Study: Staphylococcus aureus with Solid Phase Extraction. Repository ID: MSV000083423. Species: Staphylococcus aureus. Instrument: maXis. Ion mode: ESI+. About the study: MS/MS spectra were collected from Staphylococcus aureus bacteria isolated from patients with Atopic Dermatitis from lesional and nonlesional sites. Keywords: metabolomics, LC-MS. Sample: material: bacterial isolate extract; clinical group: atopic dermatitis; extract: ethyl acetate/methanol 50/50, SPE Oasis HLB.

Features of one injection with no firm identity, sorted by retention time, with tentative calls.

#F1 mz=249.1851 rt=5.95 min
124.0901:7 193.1198:17[C12H17O2+ loss of C4H8] 208.9892:6 249.1855:100[C16H25O2+ (precursor)]
Interpretation: Best ion formula, uncertain: C16H25O2+. A better scan would help confirm this.

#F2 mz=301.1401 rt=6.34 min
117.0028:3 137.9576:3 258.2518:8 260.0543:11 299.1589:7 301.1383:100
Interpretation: Best ion formula, uncertain: C16H22NaO4+.

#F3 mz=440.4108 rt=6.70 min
83.0836:7[C6H11+] 123.1221:6 137.0543:2 244.0941:6 283.2628:9[C18H35O2+] 284.2652:5 300.2868:12[C18H38NO2+] 340.3203:24[C21H42NO2+] 341.3282:4 347.0954:3 381.1839:6 398.0898:8 437.8024:5 440.4120:100[C27H54NO3+ (precursor)]
Interpretation: Likely formula C27H53NO3 ([M+H]+, ion C27H54NO3+). A better scan would help confirm this.
Ranked candidates for C27H53NO3 [M+H]+: CCCCCCCCCCCCCCCC(=O)OCCN1C(C)(C)CC(O)CC1(C)C (in silico): 18% | not listed: 82%

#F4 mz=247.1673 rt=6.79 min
124.0873:100[C6H10N3+] 128.9514:9 148.0893:10 206.1545:11 247.1702:12
Interpretation: Best ion formula, uncertain: C12H19N6+. A better scan would help confirm this.

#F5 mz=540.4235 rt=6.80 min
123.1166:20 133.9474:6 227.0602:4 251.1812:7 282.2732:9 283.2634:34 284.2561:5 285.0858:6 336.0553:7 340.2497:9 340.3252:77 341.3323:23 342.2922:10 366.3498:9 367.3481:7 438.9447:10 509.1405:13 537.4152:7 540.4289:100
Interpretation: Best ion formula, uncertain: C31H58NO6+. A better scan would help confirm this.

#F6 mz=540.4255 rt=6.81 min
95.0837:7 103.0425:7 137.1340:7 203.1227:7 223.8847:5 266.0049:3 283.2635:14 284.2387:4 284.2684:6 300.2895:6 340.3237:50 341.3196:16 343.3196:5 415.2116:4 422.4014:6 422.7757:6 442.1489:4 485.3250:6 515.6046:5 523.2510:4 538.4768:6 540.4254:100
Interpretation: Best ion formula, uncertain: C31H58NO6+. A better scan would help confirm this.

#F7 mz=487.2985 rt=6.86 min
182.9384:15 263.0459:100 264.0423:7 319.1091:30[C17H20O4P+] 320.1167:13 375.1035:11 375.1716:87[C21H28O4P+] 376.1709:14 377.1715:12 431.2005:19 431.2375:95[C25H36O4P+ loss of C4H8] 432.1977:7 450.2092:6 466.9407:11 487.2930:71[C29H44O4P+ (precursor)]
Interpretation: [M+H]+ of C29H43O4P; best candidate, uncertain: CC(C)(C)c1cc2c(c(C(C)(C)C)c1)OP(=O)(O)Oc1c(cc(C(C)(C)C)cc1C(C)(C)C)C2. Class: Organic phosphoric acids and derivatives.
Ranked candidates for C29H43O4P [M+H]+: CC(C)(C)c1cc2c(c(C(C)(C)C)c1)OP(=O)(O)Oc1c(cc(C(C)(C)C)cc1C(C)(C)C)C2: 51% | CC(C)(C)c1ccc2c(C(C)(C)C)c1Cc1c(C(C)(C)C)ccc(c1C(C)(C)C)OP(=O)(O)O2: 4% | COP1(=O)Oc2c(cc(C(C)(C)C)cc2C(C)(C)C)-c2cc(C(C)(C)C)cc(C(C)(C)C)c2O1: 4% | CC(C)(C)c1cc2c(c(C(C)(C)C)c1)Cc1c(cc(C(C)(C)C)cc1C(C)(C)C)OP(=O)(O)O2: 4% | not listed: 37%

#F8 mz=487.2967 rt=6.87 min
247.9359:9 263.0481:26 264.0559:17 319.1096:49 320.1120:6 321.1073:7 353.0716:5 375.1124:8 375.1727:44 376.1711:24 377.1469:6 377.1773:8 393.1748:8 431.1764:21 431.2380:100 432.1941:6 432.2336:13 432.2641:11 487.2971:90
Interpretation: Best ion formula, uncertain: C29H44O4P+. A better scan would help confirm this.

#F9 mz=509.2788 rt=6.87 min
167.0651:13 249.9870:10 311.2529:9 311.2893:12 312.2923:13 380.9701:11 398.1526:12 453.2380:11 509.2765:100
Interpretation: Best ion formula, uncertain: C29H43NaO4P+. Another ion of the same compound would help confirm this.

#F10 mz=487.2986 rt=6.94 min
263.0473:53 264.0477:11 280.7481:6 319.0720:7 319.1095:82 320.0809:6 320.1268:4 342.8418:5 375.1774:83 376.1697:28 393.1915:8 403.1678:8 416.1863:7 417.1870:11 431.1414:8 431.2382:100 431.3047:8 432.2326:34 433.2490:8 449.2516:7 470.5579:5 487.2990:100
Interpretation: Best ion formula, uncertain: C29H44O4P+. A better scan would help confirm this.

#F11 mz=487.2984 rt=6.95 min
183.0891:7 262.9945:6 263.0449:48[C13H12O4P+] 264.0469:9 319.1080:70[C17H20O4P+] 320.0998:15 321.1095:6 354.1109:6 375.1739:53[C21H28O4P+] 376.1452:7 376.1814:15 377.1685:4 416.2000:11 431.2393:82 431.7128:4 432.2361:22 432.2905:8 433.2419:12 438.8134:8 449.2797:5[C26H42O4P+ loss of C3H2] 451.6694:6 487.2971:100[C29H44O4P+ (precursor)]
Interpretation: Best ion formula, uncertain: C29H44O4P+. A better scan would help confirm this.
Ranked candidates for C29H43O4P [M+H]+: CC(C)(C)c1cc2c(c(C(C)(C)C)c1)OP(=O)(O)Oc1c(cc(C(C)(C)C)cc1C(C)(C)C)C2: 31% | not listed: 69%

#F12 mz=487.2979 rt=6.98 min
184.0844:10 217.0861:15 263.0450:71[C13H12O4P+] 319.1084:50[C17H20O4P+] 375.1738:71[C21H28O4P+] 429.0807:20 431.2291:65[C25H36O4P+ loss of C4H8] 432.2377:53 433.1552:4 487.2980:100[C29H44O4P+ (precursor)]
Interpretation: [M+H]+ of C29H43O4P; best candidate, uncertain: CC(C)(C)c1cc2c(c(C(C)(C)C)c1)OP(=O)(O)Oc1c(cc(C(C)(C)C)cc1C(C)(C)C)C2. Class: Organic phosphoric acids and derivatives.
Ranked candidates for C29H43O4P [M+H]+: CC(C)(C)c1cc2c(c(C(C)(C)C)c1)OP(=O)(O)Oc1c(cc(C(C)(C)C)cc1C(C)(C)C)C2: 51% | CC(C)(C)c1ccc2c(C(C)(C)C)c1Cc1c(C(C)(C)C)ccc(c1C(C)(C)C)OP(=O)(O)O2: 4% | COP1(=O)Oc2c(cc(C(C)(C)C)cc2C(C)(C)C)-c2cc(C(C)(C)C)cc(C(C)(C)C)c2O1: 4% | CC(C)(C)c1cc2c(c(C(C)(C)C)c1)Cc1c(cc(C(C)(C)C)cc1C(C)(C)C)OP(=O)(O)O2: 4% | not listed: 37%

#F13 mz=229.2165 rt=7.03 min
83.0858:10[C6H11+] 101.0589:11[C5H9O2+] 153.1305:10 229.2159:100[C14H29O2+ (precursor)]
Interpretation: Ion formula C14H29O2+; adduct and structure open. A better scan would help confirm this.
Ranked candidates for C14H28O2 [M+H]+: 1-(2-tert-butylcyclohexyl)oxybutan-2-ol, CCC(O)COC1CCCCC1C(C)(C)C: 20% | 10-(3-ethyloxiran-2-yl)decan-1-ol, CCC1OC1CCCCCCCCCCO: 3% | not listed: 77%

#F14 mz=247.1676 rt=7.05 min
80.0734:18 124.0876:100[C6H10N3+] 124.1296:6 125.0936:13 206.1049:17 206.1427:10
Interpretation: Ion formula C12H19N6+; adduct and structure open. A better scan would help confirm this.

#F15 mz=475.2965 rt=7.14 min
251.0447:100[C12H12O4P+] 307.1097:41[C16H20O4P+] 308.1117:11 333.1651:9 363.0759:6 363.1762:53 365.1780:17 419.1778:5 419.2371:71[C24H36O4P+ loss of C4H8] 420.2373:14 421.2564:9 473.3422:8 475.2995:58[C28H44O4P+ (precursor)]
Interpretation: Likely formula C28H43O4P ([M+H]+, ion C28H44O4P+). Class: Organic phosphoric acids and derivatives.
Ranked candidates for C28H43O4P [M+H]+: bis(2,4-ditert-butylphenyl) hydrogen phosphate, CC(C)(C)c1ccc(OP(=O)(O)Oc2ccc(C(C)(C)C)cc2C(C)(C)C)c(C(C)(C)C)c1: 30% | bis(2,6-ditert-butylphenyl) hydrogen phosphate, CC(C)(C)c1cccc(C(C)(C)C)c1OP(=O)(O)Oc1c(C(C)(C)C)cccc1C(C)(C)C: 7% | CC(C)(C)CC(C)(C)c1ccc(OP(=O)(O)Oc2ccc(C(C)(C)CC(C)(C)C)cc2)cc1: 4% | bis(3,5-ditert-butylphenyl) hydrogen phosphate, CC(C)(C)c1cc(OP(=O)(O)Oc2cc(C(C)(C)C)cc(C(C)(C)C)c2)cc(C(C)(C)C)c1: 3% | not listed: 56%

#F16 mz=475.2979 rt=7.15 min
175.0186:7 204.9324:9 251.0451:100[C12H12O4P+] 252.0547:13 267.1191:8 307.1097:55[C16H20O4P+] 308.1192:21 363.1271:17 363.1737:64[C20H28O4P+] 364.1648:15 364.1847:13 419.1770:15 419.2351:96[C24H36O4P+ loss of C4H8] 420.2281:15 473.3077:6 475.2942:82[C28H44O4P+ (precursor)]
Interpretation: Likely formula C28H43O4P ([M+H]+, ion C28H44O4P+). Class: Organic phosphoric acids and derivatives.
Ranked candidates for C28H43O4P [M+H]+: bis(2,4-ditert-butylphenyl) hydrogen phosphate, CC(C)(C)c1ccc(OP(=O)(O)Oc2ccc(C(C)(C)C)cc2C(C)(C)C)c(C(C)(C)C)c1: 30% | bis(2,6-ditert-butylphenyl) hydrogen phosphate, CC(C)(C)c1cccc(C(C)(C)C)c1OP(=O)(O)Oc1c(C(C)(C)C)cccc1C(C)(C)C: 7% | CC(C)(C)CC(C)(C)c1ccc(OP(=O)(O)Oc2ccc(C(C)(C)CC(C)(C)C)cc2)cc1: 4% | bis(3,5-ditert-butylphenyl) hydrogen phosphate, CC(C)(C)c1cc(OP(=O)(O)Oc2cc(C(C)(C)C)cc(C(C)(C)C)c2)cc(C(C)(C)C)c1: 3% | not listed: 56%

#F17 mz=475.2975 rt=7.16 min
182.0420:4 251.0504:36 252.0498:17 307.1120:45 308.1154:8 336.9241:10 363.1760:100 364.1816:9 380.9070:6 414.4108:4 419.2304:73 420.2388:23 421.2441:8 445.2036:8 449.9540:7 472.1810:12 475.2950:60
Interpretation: Likely formula C28H43O4P ([M+H]+, ion C28H44O4P+).

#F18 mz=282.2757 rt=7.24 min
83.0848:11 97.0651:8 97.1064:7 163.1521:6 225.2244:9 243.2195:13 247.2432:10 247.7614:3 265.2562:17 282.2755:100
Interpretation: Ion formula C18H36NO+; adduct and structure open. A better scan would help confirm this.

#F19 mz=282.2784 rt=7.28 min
97.0992:4[C7H13+] 99.0813:3[C6H11O+] 135.1154:4[C10H15+] 139.1190:6 149.1397:5 154.1189:4 163.1453:4 170.1619:6 177.1642:2 213.2059:4 221.2251:1[C16H29+ loss of C2H7NO] 225.1066:4 226.2093:5 240.2720:3 243.2313:4 247.2450:5 248.2508:4 265.2522:20[C18H33O+ loss of NH3] 266.2567:7 282.2784:100[C18H36NO+ (precursor)]
Interpretation: Likely formula C18H35NO ([M+H]+, ion C18H36NO+).

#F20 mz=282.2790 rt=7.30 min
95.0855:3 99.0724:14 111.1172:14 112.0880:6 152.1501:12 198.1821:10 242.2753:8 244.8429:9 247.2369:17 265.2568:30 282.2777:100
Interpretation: Best ion formula, uncertain: C18H36NO+.

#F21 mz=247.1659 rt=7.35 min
124.0860:42[C6H10N3+] 148.0913:9 165.1115:9[C8H13N4+ loss of C4H6N2] 189.1131:13[C10H13N4+ loss of C2H6N2] 190.1018:16 206.1396:13[C10H16N5+ loss of C2H3N] 247.1674:100[C12H19N6+ (precursor)]
Interpretation: Best ion formula, uncertain: C12H19N6+.

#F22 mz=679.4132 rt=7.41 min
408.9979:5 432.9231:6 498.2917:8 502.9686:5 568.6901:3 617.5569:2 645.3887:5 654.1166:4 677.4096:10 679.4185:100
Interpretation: Best ion formula, uncertain: C39H60NaO8+. Another ion of the same compound would help confirm this.
